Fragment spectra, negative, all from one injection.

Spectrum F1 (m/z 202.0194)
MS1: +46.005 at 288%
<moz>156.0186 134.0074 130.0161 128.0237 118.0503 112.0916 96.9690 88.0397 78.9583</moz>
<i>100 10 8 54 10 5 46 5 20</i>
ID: Unknown. Eluted at 0.8 min. Collision energy 35.

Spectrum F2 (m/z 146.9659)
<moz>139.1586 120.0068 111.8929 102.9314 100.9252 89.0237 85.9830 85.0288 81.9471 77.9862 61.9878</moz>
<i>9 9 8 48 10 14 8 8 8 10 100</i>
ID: No annotation. The spectrum may be mixed. Eluted at 4.2 min. Collision energy 35.

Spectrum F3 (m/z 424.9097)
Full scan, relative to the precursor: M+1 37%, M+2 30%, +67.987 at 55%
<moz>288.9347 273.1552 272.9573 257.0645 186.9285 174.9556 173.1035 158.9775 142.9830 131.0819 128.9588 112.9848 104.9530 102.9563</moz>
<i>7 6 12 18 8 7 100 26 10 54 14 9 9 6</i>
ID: Reads as inorganic or metal-containing ion. Eluted at 0.6 min. Collision energy 35.

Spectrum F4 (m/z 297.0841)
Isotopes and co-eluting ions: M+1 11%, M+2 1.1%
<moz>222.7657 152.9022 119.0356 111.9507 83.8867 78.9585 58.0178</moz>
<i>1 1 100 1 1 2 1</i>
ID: Tentatively Nebularine, OCC1OC(n2cnc3cncnc32)C(O)C1O (C10H12N4O4, [M+HCOO]-). Eluted at 4.7 min. Collision energy 35.
Possible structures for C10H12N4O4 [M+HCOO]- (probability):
  Nebularine, OCC1OC(n2cnc3cncnc32)C(O)C1O (0.64)
  not listed (0.36)
Annotated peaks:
  119.0356: C5H3N4- (loss of C6H10O6)

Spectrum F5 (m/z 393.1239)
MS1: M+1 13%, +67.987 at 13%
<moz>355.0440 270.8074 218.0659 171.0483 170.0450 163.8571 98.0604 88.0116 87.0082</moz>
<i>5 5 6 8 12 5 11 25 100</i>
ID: Likely formula C15H23NO11 ([M-H]-, ion C15H22NO11-). Likely class: Organooxygen compounds. What was isolated is the M+1 isotope of that ion. Eluted at 6.3 min. Collision energy 35.

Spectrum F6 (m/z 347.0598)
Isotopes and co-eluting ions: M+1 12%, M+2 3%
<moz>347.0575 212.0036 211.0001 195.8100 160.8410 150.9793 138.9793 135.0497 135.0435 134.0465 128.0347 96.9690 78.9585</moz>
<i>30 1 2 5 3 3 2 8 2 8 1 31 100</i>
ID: Likely adenosine 5'-monophosphate, Nc1ncnc2c1ncn2C1OC(COP(=O)(O)O)C(O)C1O (C10H14N5O7P, [M-H]-). Likely class: Purine nucleotides. What was isolated is the M+1 isotope of that ion. Eluted at 1.8 min. Collision energy 35.

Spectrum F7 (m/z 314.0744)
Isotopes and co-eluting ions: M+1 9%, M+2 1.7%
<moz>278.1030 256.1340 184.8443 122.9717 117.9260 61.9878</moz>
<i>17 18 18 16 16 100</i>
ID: No annotation. Eluted at 4.7 min. Collision energy 35.

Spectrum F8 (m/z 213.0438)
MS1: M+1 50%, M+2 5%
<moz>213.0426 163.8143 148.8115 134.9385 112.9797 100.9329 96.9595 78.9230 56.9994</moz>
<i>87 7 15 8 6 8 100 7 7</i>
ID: No confident match or formula. Eluted at 5.3 min. Collision energy 35.

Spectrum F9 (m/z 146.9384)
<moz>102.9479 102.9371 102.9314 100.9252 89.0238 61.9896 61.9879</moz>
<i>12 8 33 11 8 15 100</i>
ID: Not annotated. The spectrum may be mixed. Eluted at 4.3 min. Collision energy 35.

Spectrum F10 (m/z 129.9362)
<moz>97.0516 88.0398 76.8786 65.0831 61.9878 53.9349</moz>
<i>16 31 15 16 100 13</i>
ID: No confident match or formula. The spectrum may be mixed. Eluted at 5.0 min. Collision energy 35.

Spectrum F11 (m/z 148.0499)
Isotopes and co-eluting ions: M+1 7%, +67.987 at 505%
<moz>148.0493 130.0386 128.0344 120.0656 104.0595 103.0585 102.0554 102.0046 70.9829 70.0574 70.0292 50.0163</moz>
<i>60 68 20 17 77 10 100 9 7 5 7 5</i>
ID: Losses from the precursor: H2O to 130.0386, CO2 to 104.0595. Eluted at 0.8 min. Collision energy 35.

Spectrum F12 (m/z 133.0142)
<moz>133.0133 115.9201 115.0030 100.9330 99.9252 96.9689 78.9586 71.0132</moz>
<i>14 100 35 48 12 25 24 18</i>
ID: Best ion formula, uncertain: C4H5O5-. The call may need more than this one scan. Some main peaks are unassigned, so the spectrum may be mixed. The spectrum may be mixed. Eluted at 2.4 min. Collision energy 35.

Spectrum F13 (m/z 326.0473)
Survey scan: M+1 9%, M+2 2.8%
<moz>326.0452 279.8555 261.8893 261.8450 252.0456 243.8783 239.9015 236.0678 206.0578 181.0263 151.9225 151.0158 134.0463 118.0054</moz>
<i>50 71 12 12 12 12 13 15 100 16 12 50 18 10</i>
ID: Losses from the precursor: C2H2O3 to 252.0456. Eluted at 5.6 min. Collision energy 35.

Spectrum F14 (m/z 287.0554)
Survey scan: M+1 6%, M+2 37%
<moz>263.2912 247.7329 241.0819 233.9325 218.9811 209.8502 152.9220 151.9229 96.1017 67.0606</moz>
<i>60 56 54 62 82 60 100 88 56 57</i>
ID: Reads as inorganic or metal-containing ion. Eluted at 4.8 min. Collision energy 35.

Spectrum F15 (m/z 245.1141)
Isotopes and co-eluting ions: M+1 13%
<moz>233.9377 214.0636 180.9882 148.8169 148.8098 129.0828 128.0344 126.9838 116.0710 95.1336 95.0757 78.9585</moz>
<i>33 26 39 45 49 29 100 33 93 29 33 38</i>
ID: Composition C10H17N2O5-; not identified further. This scan alone may not settle the call. Some main peaks are unassigned, so the spectrum may be mixed. Eluted at 4.5 min. Collision energy 35.

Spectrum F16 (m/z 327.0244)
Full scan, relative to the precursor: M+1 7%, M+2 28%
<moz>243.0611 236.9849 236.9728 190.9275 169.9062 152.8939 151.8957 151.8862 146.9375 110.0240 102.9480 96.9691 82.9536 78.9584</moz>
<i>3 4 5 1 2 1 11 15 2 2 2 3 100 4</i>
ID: Reads as inorganic or metal-containing ion. Eluted at 2.2 min. Collision energy 35.

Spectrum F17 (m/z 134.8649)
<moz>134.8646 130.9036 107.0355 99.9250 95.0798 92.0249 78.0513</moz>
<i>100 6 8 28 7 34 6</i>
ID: Reads as inorganic or metal-containing ion. This scan alone may not settle the call. The spectrum may be mixed. Eluted at 6.9 min. Collision energy 35.

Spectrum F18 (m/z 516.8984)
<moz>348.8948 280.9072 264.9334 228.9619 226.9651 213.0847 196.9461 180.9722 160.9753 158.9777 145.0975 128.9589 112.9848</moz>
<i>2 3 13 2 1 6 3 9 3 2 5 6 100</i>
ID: Reads as inorganic or metal-containing ion. Eluted at 0.6 min. Collision energy 35.

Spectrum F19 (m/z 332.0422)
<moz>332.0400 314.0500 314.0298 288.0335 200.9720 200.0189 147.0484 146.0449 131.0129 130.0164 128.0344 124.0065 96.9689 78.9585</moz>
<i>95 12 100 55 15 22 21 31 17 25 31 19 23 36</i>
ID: Losses from the precursor: H2O to 314.0298. Eluted at 0.8 min. Collision energy 35.

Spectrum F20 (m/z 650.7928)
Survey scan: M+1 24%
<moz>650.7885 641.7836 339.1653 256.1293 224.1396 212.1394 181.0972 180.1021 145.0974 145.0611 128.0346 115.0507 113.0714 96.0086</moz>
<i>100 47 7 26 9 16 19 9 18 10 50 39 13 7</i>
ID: Reads as multiply charged ion. Another ion of the same compound would help confirm this. Eluted at 6.7 min. Collision energy 35.

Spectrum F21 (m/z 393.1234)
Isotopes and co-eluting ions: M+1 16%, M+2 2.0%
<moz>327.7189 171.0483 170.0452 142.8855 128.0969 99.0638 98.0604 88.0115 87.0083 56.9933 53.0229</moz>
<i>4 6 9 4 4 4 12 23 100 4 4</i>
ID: Likely formula C15H23NO11 ([M-H]-, ion C15H22NO11-). Likely class: Organooxygen compounds. What was isolated is the M+1 isotope of that ion. Eluted at 4.6 min. Collision energy 35.

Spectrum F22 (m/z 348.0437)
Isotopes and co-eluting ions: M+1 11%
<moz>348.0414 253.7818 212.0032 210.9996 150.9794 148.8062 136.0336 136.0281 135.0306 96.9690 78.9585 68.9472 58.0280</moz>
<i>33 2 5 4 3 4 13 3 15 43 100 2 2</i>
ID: Likely Inosine-5'-monophosphate, O=c1nc[nH]c2c1ncn2C1OC(COP(=O)(O)O)C(O)C1O (C10H13N4O8P, [M-H]-). Likely class: Purine nucleotides. What was isolated is the M+1 isotope of that ion. Eluted at 2.8 min. Collision energy 35.

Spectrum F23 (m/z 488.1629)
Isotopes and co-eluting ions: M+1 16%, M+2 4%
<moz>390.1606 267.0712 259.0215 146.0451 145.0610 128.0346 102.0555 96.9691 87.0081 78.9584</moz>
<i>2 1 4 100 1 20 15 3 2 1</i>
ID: Formula candidates: C20H31N3O7PS- (score 0.23, explains 100%). Eluted at 0.8 min. Collision energy 35.

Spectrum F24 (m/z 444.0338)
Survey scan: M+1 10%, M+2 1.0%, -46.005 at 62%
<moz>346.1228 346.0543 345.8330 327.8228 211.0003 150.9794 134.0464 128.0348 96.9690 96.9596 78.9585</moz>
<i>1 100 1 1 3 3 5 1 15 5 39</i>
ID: Best ion formula, uncertain: C10H16N5O11P2-. Eluted at 1.4 min. Collision energy 35.
Annotated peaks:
  346.0543: C10H13N5O7P- (loss of H3PO4)
  134.0464: C5H4N5-
  96.9690: H2O4P-
  78.9585: O3P-

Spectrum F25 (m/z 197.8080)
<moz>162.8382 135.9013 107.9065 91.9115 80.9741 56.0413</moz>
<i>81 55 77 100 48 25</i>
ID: Reads as inorganic or metal-containing ion. The spectrum may be mixed. Eluted at 5.8 min. Collision energy 35.

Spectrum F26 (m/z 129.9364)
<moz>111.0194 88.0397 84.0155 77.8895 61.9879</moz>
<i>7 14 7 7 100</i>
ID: No confident match or formula. The spectrum may be mixed. Eluted at 7.1 min. Collision energy 35.

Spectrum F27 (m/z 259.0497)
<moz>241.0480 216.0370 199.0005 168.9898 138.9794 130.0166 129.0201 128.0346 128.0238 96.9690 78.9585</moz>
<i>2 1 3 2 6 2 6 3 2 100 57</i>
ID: Best ion formula, uncertain: C9H12N2O5P-. The spectrum may be mixed. Eluted at 0.8 min. Collision energy 35.
Annotated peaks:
  138.9794: C2H4O5P- (loss of C7H8N2)
  96.9690: H2O4P- (loss of C9H10N2O)
  78.9585: O3P- (loss of C9H12N2O2)

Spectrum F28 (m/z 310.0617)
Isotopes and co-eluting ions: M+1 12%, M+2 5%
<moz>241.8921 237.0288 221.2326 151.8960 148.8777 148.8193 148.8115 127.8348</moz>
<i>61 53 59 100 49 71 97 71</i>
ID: Reads as inorganic or metal-containing ion. Eluted at 4.8 min. Collision energy 35.

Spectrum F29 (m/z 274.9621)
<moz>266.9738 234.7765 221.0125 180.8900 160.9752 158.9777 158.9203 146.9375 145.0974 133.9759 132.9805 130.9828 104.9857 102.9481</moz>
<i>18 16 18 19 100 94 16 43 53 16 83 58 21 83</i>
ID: Reads as inorganic or metal-containing ion. The spectrum may be mixed. Eluted at 0.6 min. Collision energy 35.

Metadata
Organism: Homo sapiens
Acquired on: Thermo Fusion Tribrid Orbitrap
Preparation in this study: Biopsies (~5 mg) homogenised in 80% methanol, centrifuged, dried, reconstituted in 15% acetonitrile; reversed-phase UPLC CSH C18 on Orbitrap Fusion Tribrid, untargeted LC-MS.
Clinical group: ulcerative colitis
Treatment: before FMT-AID
Material: colon biopsy
Run details: sample source: Biopsy; factor: Pre-FMT
Project: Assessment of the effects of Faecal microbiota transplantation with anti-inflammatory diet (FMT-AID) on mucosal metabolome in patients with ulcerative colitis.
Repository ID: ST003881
